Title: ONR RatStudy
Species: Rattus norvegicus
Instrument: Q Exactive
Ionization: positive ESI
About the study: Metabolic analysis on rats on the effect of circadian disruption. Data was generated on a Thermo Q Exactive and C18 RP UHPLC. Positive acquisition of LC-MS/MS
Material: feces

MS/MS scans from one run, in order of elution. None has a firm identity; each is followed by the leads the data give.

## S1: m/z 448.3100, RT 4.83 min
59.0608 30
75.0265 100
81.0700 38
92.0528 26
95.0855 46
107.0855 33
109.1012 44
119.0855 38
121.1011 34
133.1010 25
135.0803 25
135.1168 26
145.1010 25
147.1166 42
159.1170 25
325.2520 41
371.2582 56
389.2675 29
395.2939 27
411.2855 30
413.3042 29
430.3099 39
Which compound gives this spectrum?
Fragments with one fitting formula: 159.1170 C12H15+, 147.1166 C11H15+, 145.1010 C11H13+, 135.1168 C10H15+, 133.1010 C10H13+, 121.1011 C9H13+, 119.0855 C9H11+, 109.1012 C8H13+, 107.0855 C8H11+, 95.0855 C7H11+, 81.0700 C6H9+, 59.0608 C2H7N2+. Formula: undetermined. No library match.

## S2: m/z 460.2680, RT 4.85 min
69.0338 4
69.0702 2
81.0700 4
95.0855 4
107.0855 6 C8H11+
109.1012 4 C8H13+
119.0855 100 C9H11+
120.0888 9
121.1012 3
123.1166 2
129.0546 3
135.0803 25 C9H11O+
136.0837 2
145.1010 2
149.0961 34 C10H13O+
150.0994 5
189.1273 2
281.1376 2
415.2108 4
Identity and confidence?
Ion C26H38NO6+, likely [M+NH4]+ of C26H34O6; structure open. Confidence 0.72.

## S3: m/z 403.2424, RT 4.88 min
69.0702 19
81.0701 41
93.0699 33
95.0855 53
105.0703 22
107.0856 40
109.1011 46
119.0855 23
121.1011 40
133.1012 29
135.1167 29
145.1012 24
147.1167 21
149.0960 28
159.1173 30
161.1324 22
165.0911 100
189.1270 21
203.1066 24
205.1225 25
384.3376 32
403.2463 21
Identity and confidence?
Fragments with one fitting formula: 161.1324 C12H17+, 159.1173 C12H15+, 147.1167 C11H15+, 145.1012 C11H13+, 135.1167 C10H15+, 133.1012 C10H13+, 121.1011 C9H13+, 119.0855 C9H11+, 109.1011 C8H13+, 107.0856 C8H11+, 105.0703 C8H9+, 95.0855 C7H11+, 93.0699 C7H9+, 81.0701 C6H9+, 69.0702 C5H9+. Formula candidates: C19H35N2O7+, score 0.12. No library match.

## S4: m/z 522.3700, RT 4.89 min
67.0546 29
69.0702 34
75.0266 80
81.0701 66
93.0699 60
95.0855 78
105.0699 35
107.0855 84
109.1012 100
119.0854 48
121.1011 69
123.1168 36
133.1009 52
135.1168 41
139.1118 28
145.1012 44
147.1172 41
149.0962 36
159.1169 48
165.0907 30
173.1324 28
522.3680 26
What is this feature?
Fragments with one fitting formula: 173.1324 C13H17+, 159.1169 C12H15+, 149.0962 C10H13O+, 147.1172 C11H15+, 145.1012 C11H13+, 139.1118 C9H15O+, 135.1168 C10H15+, 133.1009 C10H13+, 123.1168 C9H15+, 121.1011 C9H13+, 119.0854 C9H11+, 109.1012 C8H13+, 107.0855 C8H11+, 105.0699 C8H9+, 95.0855 C7H11+, 93.0699 C7H9+, 81.0701 C6H9+, 69.0702 C5H9+, 67.0546 C5H7+. Formula: undetermined. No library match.

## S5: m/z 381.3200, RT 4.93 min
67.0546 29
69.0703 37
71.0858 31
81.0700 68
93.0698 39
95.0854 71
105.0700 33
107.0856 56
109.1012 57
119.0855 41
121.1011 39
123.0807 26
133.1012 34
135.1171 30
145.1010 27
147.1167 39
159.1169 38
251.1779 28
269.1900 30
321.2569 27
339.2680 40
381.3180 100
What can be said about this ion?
Fragments with one fitting formula: 159.1169 C12H15+, 147.1167 C11H15+, 145.1010 C11H13+, 135.1171 C10H15+, 133.1012 C10H13+, 123.0807 C8H11O+, 121.1011 C9H13+, 119.0855 C9H11+, 109.1012 C8H13+, 107.0856 C8H11+, 105.0700 C8H9+, 95.0854 C7H11+, 93.0698 C7H9+, 81.0700 C6H9+, 71.0858 C5H11+, 69.0703 C5H9+, 67.0546 C5H7+. Formula candidates: C21H41N4O2+, score 0.46. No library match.

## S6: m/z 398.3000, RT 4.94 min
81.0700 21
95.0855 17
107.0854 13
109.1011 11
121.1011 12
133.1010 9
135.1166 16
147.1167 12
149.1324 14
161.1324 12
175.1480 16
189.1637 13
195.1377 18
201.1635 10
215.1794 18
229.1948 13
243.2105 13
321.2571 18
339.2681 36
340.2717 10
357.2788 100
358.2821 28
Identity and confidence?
Fragments with one fitting formula: 161.1324 C12H17+, 149.1324 C11H17+, 147.1167 C11H15+, 135.1166 C10H15+, 133.1010 C10H13+, 121.1011 C9H13+, 109.1011 C8H13+, 107.0854 C8H11+, 95.0855 C7H11+, 81.0700 C6H9+. Formula: undetermined. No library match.

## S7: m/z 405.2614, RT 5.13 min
69.0702 47 C5H9+
81.0700 72 C6H9+
83.0856 29 C6H11+
93.0698 41 C7H9+
95.0855 100 C7H11+
105.0699 30 C8H9+
107.0855 52 C8H11+
109.1012 91 C8H13+
119.0856 40 C9H11+
121.1010 42 C9H13+
123.1167 60 C9H15+
133.1012 38 C10H13+
135.1167 34 C10H15+
137.0595 30 C8H9O2+
139.0751 55 C8H11O2+
147.1168 42 C11H15+
149.0961 43 C10H13O+
161.1324 29 C12H17+
165.0910 55 C10H13O2+
177.0907 30 C11H13O2+
203.1794 46 C15H23+
221.1900 29 C15H25O+
Annotation?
Ion formula probably C24H37O5+. Another ion of the same compound would help confirm this. Confidence 0.56.

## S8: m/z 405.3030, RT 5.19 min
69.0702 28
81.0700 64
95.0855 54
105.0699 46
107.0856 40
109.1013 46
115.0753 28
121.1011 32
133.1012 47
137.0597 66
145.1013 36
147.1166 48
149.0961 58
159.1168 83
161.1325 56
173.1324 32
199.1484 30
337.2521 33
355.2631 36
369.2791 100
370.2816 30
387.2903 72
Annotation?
Fragments with one fitting formula: 173.1324 C13H17+, 161.1325 C12H17+, 159.1168 C12H15+, 149.0961 C10H13O+, 147.1166 C11H15+, 145.1013 C11H13+, 133.1012 C10H13+, 121.1011 C9H13+, 109.1013 C8H13+, 107.0856 C8H11+, 105.0699 C8H9+, 95.0855 C7H11+, 81.0700 C6H9+, 69.0702 C5H9+. Formula: undetermined. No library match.

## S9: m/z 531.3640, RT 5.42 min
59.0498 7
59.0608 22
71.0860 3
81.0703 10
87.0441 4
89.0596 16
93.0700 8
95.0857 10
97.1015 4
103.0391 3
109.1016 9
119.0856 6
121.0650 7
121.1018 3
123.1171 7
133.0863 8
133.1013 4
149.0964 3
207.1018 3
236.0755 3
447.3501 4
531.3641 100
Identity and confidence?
Formula candidates: C27H51N2O8+, score 0.72. The first would be C27H50N2O8 as [M+H]+. Under C27H51N2O8+: fragment formulas: 236.0755 C8H14NO7+, 207.1018 C12H15O3+, 149.0964 C10H13O+, 133.1013 C10H13+, 123.1171 C9H15+, 121.1018 C9H13+, 121.0650 C8H9O+, 119.0856 C9H11+, 109.1016 C8H13+, 103.0391 C4H7O3+, 97.1015 C7H13+, 95.0857 C7H11+, 93.0700 C7H9+, 87.0441 C4H7O2+, 81.0703 C6H9+, 71.0860 C5H11+, 59.0608 C2H7N2+, 59.0498 C3H7O+. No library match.

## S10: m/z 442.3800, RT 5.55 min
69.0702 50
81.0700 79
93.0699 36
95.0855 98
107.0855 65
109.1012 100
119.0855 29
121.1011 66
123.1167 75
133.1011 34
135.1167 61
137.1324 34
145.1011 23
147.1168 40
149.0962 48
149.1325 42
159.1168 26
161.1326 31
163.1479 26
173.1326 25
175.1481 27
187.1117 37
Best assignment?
Fragments with one fitting formula: 173.1326 C13H17+, 163.1479 C12H19+, 161.1326 C12H17+, 159.1168 C12H15+, 149.1325 C11H17+, 149.0962 C10H13O+, 147.1168 C11H15+, 145.1011 C11H13+, 137.1324 C10H17+, 135.1167 C10H15+, 133.1011 C10H13+, 123.1167 C9H15+, 121.1011 C9H13+, 119.0855 C9H11+, 109.1012 C8H13+, 107.0855 C8H11+, 95.0855 C7H11+, 93.0699 C7H9+, 81.0700 C6H9+, 69.0702 C5H9+. Formula candidates: C28H48N3O+, score 0.21. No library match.

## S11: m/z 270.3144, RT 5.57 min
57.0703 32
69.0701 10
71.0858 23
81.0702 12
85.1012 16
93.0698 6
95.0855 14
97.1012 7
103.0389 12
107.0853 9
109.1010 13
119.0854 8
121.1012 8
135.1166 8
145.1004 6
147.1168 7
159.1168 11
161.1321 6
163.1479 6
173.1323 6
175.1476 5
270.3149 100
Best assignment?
The ion is C18H40N+.

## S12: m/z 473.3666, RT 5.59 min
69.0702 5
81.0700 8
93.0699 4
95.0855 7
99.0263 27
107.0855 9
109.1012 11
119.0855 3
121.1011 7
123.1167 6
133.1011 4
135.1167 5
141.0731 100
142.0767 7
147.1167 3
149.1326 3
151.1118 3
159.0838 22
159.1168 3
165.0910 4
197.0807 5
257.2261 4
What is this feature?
Fragments with one fitting formula: 135.1167 C10H15+, 123.1167 C9H15+, 121.1011 C9H13+, 109.1012 C8H13+, 107.0855 C8H11+, 95.0855 C7H11+, 81.0700 C6H9+, 69.0702 C5H9+. Formula candidates: C27H53O4S+, score 0.19. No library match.

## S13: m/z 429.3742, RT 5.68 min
69.0701 19 C5H9+
81.0700 25 C6H9+
83.0857 14 C6H11+
95.0855 53 C7H11+
107.0854 13 C8H11+
109.1011 46 C8H13+
111.0804 31 C7H11O+
121.1011 17 C9H13+
123.1168 32 C9H15+
125.0960 23 C8H13O+
133.1011 40 C10H13+
135.1166 15 C10H15+
147.1166 13 C11H15+
149.0960 27 C10H13O+
165.0546 42
165.0910 100 C10H13O2+
185.1324 27 C14H17+
205.1222 20 C13H17O2+
289.2517 25 C20H33O+
393.3519 24 C29H45+
411.3632 71 C29H47O+
412.3665 26
What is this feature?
Ion C29H49O2+, likely [M+H]+ of C29H48O2; structure open. Likely class: Steroids and steroid derivatives. Confidence 0.89.

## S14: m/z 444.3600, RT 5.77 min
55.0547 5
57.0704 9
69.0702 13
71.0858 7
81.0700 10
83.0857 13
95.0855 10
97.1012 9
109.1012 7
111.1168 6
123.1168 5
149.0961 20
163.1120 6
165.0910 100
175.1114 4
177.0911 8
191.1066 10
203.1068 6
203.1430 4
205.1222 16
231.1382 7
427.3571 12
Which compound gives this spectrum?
Fragments with one fitting formula: 163.1120 C11H15O+, 149.0961 C10H13O+, 111.1168 C8H15+, 109.1012 C8H13+, 97.1012 C7H13+, 95.0855 C7H11+, 83.0857 C6H11+, 81.0700 C6H9+, 71.0858 C5H11+, 69.0702 C5H9+, 57.0704 C4H9+. Formula candidates: C25H51NO3P+, score 0.16. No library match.

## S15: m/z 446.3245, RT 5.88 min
69.0702 17 C5H9+
81.0700 9 C6H9+
83.0856 12 C6H11+
95.0855 8 C7H11+
97.1011 7 C7H13+
149.0961 7 C10H13O+
150.0674 9
151.0754 75 C9H11O2+
152.0805 8
164.0832 23 C10H12O2+•
165.0910 100 C10H13O2+
166.0944 12
175.1117 6 C12H15O+
177.0910 23 C11H13O2+
187.1118 7 C13H15O+
189.0908 7 C12H13O2+
191.1065 33 C12H15O2+
203.1065 8 C13H15O2+
205.1223 26 C13H17O2+
400.3331 7
428.3682 47
429.3726 17
What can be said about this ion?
Ion formula probably C27H44NO4+. Confidence 0.70.

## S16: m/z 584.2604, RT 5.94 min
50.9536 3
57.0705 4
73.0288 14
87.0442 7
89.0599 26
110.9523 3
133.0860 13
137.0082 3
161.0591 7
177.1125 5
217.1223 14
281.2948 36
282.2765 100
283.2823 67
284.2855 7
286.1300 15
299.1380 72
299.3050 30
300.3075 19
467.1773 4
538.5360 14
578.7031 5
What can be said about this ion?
Fragments with one fitting formula: 133.0860 C6H13O3+, 89.0599 C4H9O2+, 87.0442 C4H7O2+, 73.0288 C3H5O2+. Formula: undetermined. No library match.

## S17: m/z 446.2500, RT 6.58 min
57.0704 10 C4H9+
71.0860 6 C5H11+
89.0375 5
99.8793 5
100.9703 5
115.0397 4 C5H7O3+
119.0855 100 C9H11+
120.0889 6
129.0549 6 C6H9O3+
135.0802 26 C9H11O+
163.1103 5
165.0912 10 C10H13O2+
Which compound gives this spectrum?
Ion C25H36NO6+, likely [M+NH4]+ of C25H32O6; structure open. Confidence 0.85.
Structure candidates for C25H32O6 [M+NH4]+, most likely first: Cc1ccc(C2OC(C(O)CO)C3OC(c4ccc(C)c(C)c4)OC(C)C3O2)cc1C: 0.13; Cc1ccc(C2OC3COC(c4ccc(C(C)C)cc4)OC3C(C(O)CO)O2)cc1C: 0.09; Cc1ccc(C2OCC3OC(c4ccc(C(C)C)cc4)OC(C(O)CO)C3O2)cc1C: 0.05; other: 0.73
